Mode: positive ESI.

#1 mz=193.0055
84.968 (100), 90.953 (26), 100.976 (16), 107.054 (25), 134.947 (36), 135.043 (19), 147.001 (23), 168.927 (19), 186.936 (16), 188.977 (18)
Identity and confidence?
Losses from the precursor: CH2O2 to 147.001. Formula: undetermined. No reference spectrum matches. Observed at 2.0 min.

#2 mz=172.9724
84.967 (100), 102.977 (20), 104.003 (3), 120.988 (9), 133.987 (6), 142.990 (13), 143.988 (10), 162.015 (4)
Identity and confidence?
Likely inorganic or metal-containing ion. Estimated probability 0.80. Observed at 1.9 min.

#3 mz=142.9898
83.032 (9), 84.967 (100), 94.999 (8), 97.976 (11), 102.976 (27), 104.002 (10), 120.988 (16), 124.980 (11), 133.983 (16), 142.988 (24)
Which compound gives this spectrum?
Likely inorganic or metal-containing ion. Estimated probability 0.80. Observed at 2.0 min.

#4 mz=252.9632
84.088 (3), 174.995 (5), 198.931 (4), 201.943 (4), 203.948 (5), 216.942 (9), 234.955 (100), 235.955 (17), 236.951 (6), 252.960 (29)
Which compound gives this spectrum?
Likely inorganic or metal-containing ion. Estimated probability 0.80. Observed at 2.0 min.

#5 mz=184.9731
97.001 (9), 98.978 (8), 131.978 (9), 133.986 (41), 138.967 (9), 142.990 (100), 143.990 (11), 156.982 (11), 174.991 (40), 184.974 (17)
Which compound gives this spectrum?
Likely inorganic or metal-containing ion. Estimated probability 0.80. Observed at 2.0 min.

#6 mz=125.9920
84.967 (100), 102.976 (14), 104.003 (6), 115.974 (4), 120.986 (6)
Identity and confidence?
Likely inorganic or metal-containing ion. Estimated probability 0.80. Observed at 1.8 min.

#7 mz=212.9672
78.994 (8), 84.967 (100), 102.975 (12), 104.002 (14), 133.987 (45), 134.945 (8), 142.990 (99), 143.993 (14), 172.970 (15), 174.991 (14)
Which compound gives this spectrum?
Likely inorganic or metal-containing ion. Estimated probability 0.80. Observed at 1.9 min.

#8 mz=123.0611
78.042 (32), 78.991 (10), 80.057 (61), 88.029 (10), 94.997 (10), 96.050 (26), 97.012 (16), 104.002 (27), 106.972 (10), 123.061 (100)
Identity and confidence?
Losses from the precursor: HCN to 96.050, HNCO to 80.057. Formula: undetermined. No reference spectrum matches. Observed at 1.9 min.

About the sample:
Organism or sample type: Mus musculus
MS platform: impact
Time: 8 weeks post-infection
Material: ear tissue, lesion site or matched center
Treatment: Leishmania major infection
Extract: aqueous (50% methanol)
Data set: Leishmania major ear infection Apr 2017
Keywords: cutaneous leishmaniasis, ear
